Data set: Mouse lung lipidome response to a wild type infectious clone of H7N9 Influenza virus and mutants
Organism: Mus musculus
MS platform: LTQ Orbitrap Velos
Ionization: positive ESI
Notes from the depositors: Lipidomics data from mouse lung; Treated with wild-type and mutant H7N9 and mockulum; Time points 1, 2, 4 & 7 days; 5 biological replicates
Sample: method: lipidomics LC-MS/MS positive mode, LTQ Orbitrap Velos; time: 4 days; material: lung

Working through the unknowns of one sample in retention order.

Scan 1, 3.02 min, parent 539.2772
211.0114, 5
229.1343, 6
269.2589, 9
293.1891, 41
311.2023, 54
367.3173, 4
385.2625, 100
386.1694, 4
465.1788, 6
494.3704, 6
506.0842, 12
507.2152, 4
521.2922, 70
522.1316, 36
Tentative composition C28H44O8P+. Another ion of the same compound would help confirm this.

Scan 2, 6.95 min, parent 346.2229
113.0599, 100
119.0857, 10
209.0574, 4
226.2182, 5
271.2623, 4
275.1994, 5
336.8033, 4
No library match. Candidate ion formulas, none certain: C17H32NO6+ 0.23. Low-mass fragments fit 119.0857 C9H11+, 113.0599 C6H9O2+.

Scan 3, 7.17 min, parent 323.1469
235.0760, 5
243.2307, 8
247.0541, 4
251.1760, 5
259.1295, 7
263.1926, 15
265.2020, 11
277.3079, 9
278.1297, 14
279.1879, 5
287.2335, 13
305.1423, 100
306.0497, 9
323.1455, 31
Tentative composition C15H24NaO6+. This spectrum alone may not be enough to confirm it. Some main peaks are unassigned, so the spectrum may be mixed.
